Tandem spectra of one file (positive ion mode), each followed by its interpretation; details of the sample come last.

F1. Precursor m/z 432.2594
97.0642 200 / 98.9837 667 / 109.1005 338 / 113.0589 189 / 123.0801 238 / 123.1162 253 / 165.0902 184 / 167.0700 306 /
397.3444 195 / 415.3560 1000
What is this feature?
By mass alone: 123.1162 C9H15+, 123.0801 C8H11O+, 109.1005 C8H13+. Eluted at 9.5 min.

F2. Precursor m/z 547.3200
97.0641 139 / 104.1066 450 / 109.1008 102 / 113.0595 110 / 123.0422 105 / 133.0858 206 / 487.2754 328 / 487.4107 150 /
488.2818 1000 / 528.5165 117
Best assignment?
By mass alone: 133.0858 C6H13O3+, 113.0595 C6H9O2+, 109.1008 C8H13+, 104.1066 C5H14NO+. Possible markers: 133.0858 (polyethylene glycol unit), 104.1066 (choline). Eluted at 9.5 min.

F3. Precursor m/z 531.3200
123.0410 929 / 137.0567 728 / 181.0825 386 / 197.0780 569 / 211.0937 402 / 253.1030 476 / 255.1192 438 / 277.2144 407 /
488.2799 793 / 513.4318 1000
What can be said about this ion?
Unassigned. Eluted at 9.5 min.

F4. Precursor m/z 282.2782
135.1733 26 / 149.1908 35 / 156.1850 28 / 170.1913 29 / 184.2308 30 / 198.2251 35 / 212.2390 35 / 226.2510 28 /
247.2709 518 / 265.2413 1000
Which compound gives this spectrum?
Best ion formula, uncertain: C18H36NO+. Eluted at 9.6 min.

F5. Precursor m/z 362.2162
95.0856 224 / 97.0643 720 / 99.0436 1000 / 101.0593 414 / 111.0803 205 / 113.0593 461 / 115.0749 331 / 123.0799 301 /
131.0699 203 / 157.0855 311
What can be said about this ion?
C17H32NO7+; most likely C17H28O7 as [M+NH4]+. No structure assigned. Eluted at 9.6 min.
Peaks: m/z 95.0856 C7H11+ | m/z 97.0643 C6H9O+ | m/z 99.0436 C5H7O2+ | m/z 101.0593 C5H9O2+ | m/z 111.0803 C7H11O+ | m/z 113.0593 C6H9O2+ | m/z 115.0749 C6H11O2+ | m/z 123.0799 C8H11O+ | m/z 131.0699 C6H11O3+ | m/z 157.0855 C8H13O3+

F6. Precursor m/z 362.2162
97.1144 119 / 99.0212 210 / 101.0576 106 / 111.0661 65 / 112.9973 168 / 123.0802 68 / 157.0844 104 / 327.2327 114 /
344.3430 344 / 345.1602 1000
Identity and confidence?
Ion formula C17H32NO7+; adduct and structure open. This scan alone may not settle the call. Eluted at 9.6 min.

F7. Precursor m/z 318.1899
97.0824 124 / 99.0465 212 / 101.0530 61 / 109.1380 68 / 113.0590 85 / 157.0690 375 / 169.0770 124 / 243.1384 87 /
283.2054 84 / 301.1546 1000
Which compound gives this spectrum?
Ion formula C15H28NO6+; adduct and structure open. This scan alone may not settle the call. Eluted at 9.7 min.

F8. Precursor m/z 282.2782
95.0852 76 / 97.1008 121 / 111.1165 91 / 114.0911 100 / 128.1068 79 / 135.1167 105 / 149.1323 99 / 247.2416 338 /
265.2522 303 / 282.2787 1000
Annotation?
A weak lead: FA 18:1 amide, C18H35NO, [M+H]+. Eluted at 9.7 min.
Peaks: m/z 95.0852 C7H11+ (loss of C11H25NO) | m/z 97.1008 C7H13+ (loss of C11H23NO) | m/z 111.1165 C8H15+ (loss of C10H21NO) | m/z 114.0911 C6H12NO+ (loss of C12H24) | m/z 128.1068 C7H14NO+ (loss of C11H22) | m/z 135.1167 C10H15+ (loss of C8H21NO) | m/z 149.1323 C11H17+ (loss of C7H19NO) | m/z 247.2416 C18H31+ (loss of H2O + NH3) | m/z 265.2522 C18H33O+ (loss of NH3) | m/z 282.2787 C18H36NO+ (precursor)

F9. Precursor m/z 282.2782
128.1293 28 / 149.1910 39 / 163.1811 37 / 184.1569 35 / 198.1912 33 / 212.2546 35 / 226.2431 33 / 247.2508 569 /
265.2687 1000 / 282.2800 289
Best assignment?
Best ion formula, uncertain: C18H36NO+. This scan alone may not settle the call. Much of the strong signal is not assigned to this ion. Eluted at 9.7 min.

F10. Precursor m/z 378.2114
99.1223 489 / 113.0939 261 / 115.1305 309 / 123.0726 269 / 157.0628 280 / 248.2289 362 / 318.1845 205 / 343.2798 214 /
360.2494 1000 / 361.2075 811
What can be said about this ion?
Best ion formula, uncertain: C17H32NO8+. This scan alone may not settle the call. Eluted at 9.7 min.

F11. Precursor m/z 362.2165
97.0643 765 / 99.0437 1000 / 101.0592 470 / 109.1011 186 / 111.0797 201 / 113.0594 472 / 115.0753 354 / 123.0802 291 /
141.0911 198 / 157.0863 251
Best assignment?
C17H32NO7+; most likely C17H28O7 as [M+NH4]+. No structure assigned. Eluted at 9.7 min.
Peaks: m/z 97.0643 C6H9O+ | m/z 99.0437 C5H7O2+ | m/z 101.0592 C5H9O2+ | m/z 109.1011 C8H13+ | m/z 111.0797 C7H11O+ | m/z 113.0594 C6H9O2+ | m/z 115.0753 C6H11O2+ | m/z 123.0802 C8H11O+ | m/z 141.0911 C8H13O2+ | m/z 157.0863 C8H13O3+

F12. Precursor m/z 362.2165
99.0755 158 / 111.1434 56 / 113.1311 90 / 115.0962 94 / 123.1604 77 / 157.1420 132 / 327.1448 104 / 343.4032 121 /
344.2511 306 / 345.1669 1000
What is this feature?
Ion formula C17H32NO7+; adduct and structure open. This scan alone may not settle the call. Eluted at 9.8 min.

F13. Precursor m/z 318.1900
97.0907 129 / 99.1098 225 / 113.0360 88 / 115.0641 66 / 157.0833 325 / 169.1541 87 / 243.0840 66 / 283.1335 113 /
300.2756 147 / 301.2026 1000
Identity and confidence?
Ion formula C15H28NO6+; adduct and structure open. This scan alone may not settle the call. Much of the strong signal is not assigned to this ion. Eluted at 9.8 min.

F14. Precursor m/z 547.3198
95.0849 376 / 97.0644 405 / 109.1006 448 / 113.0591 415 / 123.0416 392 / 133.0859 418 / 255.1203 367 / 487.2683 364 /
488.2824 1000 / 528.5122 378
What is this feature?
By mass alone: 133.0859 C6H13O3+, 109.1006 C8H13+, 97.0644 C6H9O+, 95.0849 C7H11+. Possible markers: 133.0859 (polyethylene glycol unit). Eluted at 9.8 min.

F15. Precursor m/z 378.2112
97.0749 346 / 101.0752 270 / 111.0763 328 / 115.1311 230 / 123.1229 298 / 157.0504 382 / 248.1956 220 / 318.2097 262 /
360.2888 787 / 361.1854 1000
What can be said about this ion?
Best ion formula, uncertain: C17H32NO8+. This scan alone may not settle the call. Eluted at 9.9 min.

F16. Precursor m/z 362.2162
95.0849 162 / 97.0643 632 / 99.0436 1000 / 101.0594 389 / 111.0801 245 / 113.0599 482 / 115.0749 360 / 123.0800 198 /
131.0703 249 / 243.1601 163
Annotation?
C17H32NO7+; most likely C17H28O7 as [M+NH4]+. No structure assigned. Eluted at 9.9 min.
Peaks: m/z 95.0849 C7H11+ | m/z 97.0643 C6H9O+ | m/z 99.0436 C5H7O2+ | m/z 101.0594 C5H9O2+ | m/z 111.0801 C7H11O+ | m/z 113.0599 C6H9O2+ | m/z 115.0749 C6H11O2+ | m/z 123.0800 C8H11O+ | m/z 131.0703 C6H11O3+ | m/z 243.1601 C16H21NO+•

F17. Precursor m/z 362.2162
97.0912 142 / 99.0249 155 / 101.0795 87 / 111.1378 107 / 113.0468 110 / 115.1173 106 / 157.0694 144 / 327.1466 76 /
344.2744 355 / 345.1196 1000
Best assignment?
Ion formula C17H32NO7+; adduct and structure open. This scan alone may not settle the call. Eluted at 9.9 min.

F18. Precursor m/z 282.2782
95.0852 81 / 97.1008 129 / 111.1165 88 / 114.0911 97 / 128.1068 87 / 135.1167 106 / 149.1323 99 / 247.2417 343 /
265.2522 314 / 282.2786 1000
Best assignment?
A weak lead: FA 18:1 amide, C18H35NO, [M+H]+. Eluted at 9.9 min.
Peaks: m/z 95.0852 C7H11+ (loss of C11H25NO) | m/z 97.1008 C7H13+ (loss of C11H23NO) | m/z 111.1165 C8H15+ (loss of C10H21NO) | m/z 114.0911 C6H12NO+ (loss of C12H24) | m/z 128.1068 C7H14NO+ (loss of C11H22) | m/z 135.1167 C10H15+ (loss of C8H21NO) | m/z 149.1323 C11H17+ (loss of C7H19NO) | m/z 247.2417 C18H31+ (loss of H2O + NH3) | m/z 265.2522 C18H33O+ (loss of NH3) | m/z 282.2786 C18H36NO+ (precursor)

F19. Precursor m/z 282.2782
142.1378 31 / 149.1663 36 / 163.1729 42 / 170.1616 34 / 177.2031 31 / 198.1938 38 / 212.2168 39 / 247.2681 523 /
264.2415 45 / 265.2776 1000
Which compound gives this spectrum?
Best ion formula, uncertain: C18H36NO+. Eluted at 9.9 min.

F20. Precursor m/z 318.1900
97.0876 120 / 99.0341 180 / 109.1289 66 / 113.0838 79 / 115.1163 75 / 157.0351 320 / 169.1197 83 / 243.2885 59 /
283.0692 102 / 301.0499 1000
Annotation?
Ion formula C15H28NO6+; adduct and structure open. This scan alone may not settle the call. Much of the strong signal is not assigned to this ion. Eluted at 10.0 min.

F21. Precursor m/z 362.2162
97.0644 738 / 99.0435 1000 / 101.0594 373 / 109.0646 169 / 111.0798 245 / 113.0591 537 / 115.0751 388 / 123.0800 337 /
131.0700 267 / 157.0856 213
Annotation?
C17H32NO7+; most likely C17H28O7 as [M+NH4]+. No structure assigned. Eluted at 10.0 min.
Peaks: m/z 97.0644 C6H9O+ | m/z 99.0435 C5H7O2+ | m/z 101.0594 C5H9O2+ | m/z 109.0646 C7H9O+ | m/z 111.0798 C7H11O+ | m/z 113.0591 C6H9O2+ | m/z 115.0751 C6H11O2+ | m/z 123.0800 C8H11O+ | m/z 131.0700 C6H11O3+ | m/z 157.0856 C8H13O3+

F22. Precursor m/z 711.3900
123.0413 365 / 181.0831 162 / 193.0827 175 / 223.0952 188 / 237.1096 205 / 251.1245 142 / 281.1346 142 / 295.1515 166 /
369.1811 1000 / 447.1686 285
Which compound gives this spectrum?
Unassigned. Eluted at 10.0 min.

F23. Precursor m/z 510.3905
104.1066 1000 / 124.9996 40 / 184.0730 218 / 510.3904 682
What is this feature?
Likely the lipid LPC O-18:0 (C26H56NO6P, [M+H]+). Eluted at 10.1 min.
Peaks: m/z 104.1066 C5H14NO+ | m/z 124.9996 C2H6O4P+ | m/z 184.0730 C5H15NO4P+ | m/z 510.3904 C26H57NO6P+ (precursor)

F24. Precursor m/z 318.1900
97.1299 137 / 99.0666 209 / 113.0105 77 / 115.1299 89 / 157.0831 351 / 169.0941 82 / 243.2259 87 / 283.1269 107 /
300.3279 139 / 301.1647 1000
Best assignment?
Ion formula C15H28NO6+; adduct and structure open. This scan alone may not settle the call. Eluted at 10.1 min.
Peaks: m/z 301.1647 C15H25O6+ (loss of NH3)

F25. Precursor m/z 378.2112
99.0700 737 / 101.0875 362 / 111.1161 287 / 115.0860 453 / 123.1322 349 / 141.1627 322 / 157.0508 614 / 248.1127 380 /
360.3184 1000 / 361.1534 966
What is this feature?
By mass alone: 141.1627 C10H21+, 115.0860 C5H11N2O+, 111.1161 C8H15+. Eluted at 10.2 min.

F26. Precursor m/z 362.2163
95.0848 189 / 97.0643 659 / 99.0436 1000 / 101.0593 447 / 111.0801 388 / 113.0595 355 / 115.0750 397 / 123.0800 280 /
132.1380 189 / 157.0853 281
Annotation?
C17H32NO7+; most likely C17H28O7 as [M+NH4]+. No structure assigned. Eluted at 10.2 min.
Peaks: m/z 95.0848 C7H11+ | m/z 97.0643 C6H9O+ | m/z 99.0436 C5H7O2+ | m/z 101.0593 C5H9O2+ | m/z 111.0801 C7H11O+ | m/z 113.0595 C6H9O2+ | m/z 115.0750 C6H11O2+ | m/z 123.0800 C8H11O+ | m/z 157.0853 C8H13O3+

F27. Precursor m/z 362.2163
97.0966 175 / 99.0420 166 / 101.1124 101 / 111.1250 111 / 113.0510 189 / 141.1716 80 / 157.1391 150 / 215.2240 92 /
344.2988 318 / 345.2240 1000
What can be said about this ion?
Ion formula C17H32NO7+; adduct and structure open. This scan alone may not settle the call. Eluted at 10.2 min.

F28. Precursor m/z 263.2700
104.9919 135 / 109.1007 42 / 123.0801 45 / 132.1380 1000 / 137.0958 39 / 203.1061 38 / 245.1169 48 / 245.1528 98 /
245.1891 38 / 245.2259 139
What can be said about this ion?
Best ion formula, uncertain: C14H35N2O2+. Eluted at 10.3 min.
Peaks: m/z 109.1007 C8H13+ (loss of C6H22N2O2) | m/z 132.1380 C7H18NO+ (loss of C7H17NO)

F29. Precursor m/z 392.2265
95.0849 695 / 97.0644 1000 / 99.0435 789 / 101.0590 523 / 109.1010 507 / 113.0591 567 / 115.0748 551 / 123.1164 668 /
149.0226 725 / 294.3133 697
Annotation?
Best ion formula, uncertain: C18H34NO8+. Eluted at 10.3 min.
Peaks: m/z 95.0849 C7H11+ | m/z 97.0644 C6H9O+ | m/z 99.0435 C5H7O2+ | m/z 101.0590 C5H9O2+ | m/z 109.1010 C8H13+ | m/z 113.0591 C6H9O2+ | m/z 115.0748 C6H11O2+ | m/z 123.1164 C9H15+ | m/z 149.0226 C8H5O3+

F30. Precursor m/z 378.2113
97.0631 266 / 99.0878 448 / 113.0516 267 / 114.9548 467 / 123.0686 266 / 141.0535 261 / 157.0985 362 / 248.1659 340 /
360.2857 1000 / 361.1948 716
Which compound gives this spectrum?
No annotation. Eluted at 10.3 min.

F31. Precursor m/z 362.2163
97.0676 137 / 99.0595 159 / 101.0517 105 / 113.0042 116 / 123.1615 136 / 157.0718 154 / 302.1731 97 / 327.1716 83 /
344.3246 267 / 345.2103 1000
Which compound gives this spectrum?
Ion formula C17H32NO7+; adduct and structure open. This scan alone may not settle the call. Eluted at 10.3 min.

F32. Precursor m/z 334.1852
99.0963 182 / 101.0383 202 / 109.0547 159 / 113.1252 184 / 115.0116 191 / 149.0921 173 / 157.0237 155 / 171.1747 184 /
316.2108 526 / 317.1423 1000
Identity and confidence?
By mass alone: 171.1747 C11H23O+, 149.0921 C5H13N2O3+, 101.0383 C8H5+. Eluted at 10.3 min.

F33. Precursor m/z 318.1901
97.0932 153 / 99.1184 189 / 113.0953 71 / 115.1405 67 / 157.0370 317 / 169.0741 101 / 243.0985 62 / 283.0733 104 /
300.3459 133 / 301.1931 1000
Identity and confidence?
Ion formula C15H28NO6+; adduct and structure open. This scan alone may not settle the call. Much of the strong signal is not assigned to this ion. Eluted at 10.4 min.

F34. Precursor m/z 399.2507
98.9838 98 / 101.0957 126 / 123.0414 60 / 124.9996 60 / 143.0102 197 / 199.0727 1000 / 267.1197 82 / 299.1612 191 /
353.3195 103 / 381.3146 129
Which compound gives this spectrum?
Likely Tri(butoxyethyl)phosphate, CCCCOCCOP(=O)(OCCOCCCC)OCCOCCCC (C18H39O7P, [M+H]+). Likely class: Organic phosphoric acids and derivatives. Eluted at 10.4 min.
Ranked candidates for C18H39O7P [M+H]+: Tri(butoxyethyl)phosphate, CCCCOCCOP(=O)(OCCOCCCC)OCCOCCCC, p=0.89 | other, p=0.11
Peaks: m/z 98.9838 H4O4P+ | m/z 101.0957 C6H13O+ (piece *CCOCCCC) | m/z 124.9996 C2H6O4P+ | m/z 143.0102 C2H8O5P+ | m/z 199.0727 C6H16O5P+ | m/z 299.1612 C12H28O6P+ (piece *OP(=O)(OCCOCCCC)OCCOCCCC)

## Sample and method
MS platform: LTQ Velos ETD
Run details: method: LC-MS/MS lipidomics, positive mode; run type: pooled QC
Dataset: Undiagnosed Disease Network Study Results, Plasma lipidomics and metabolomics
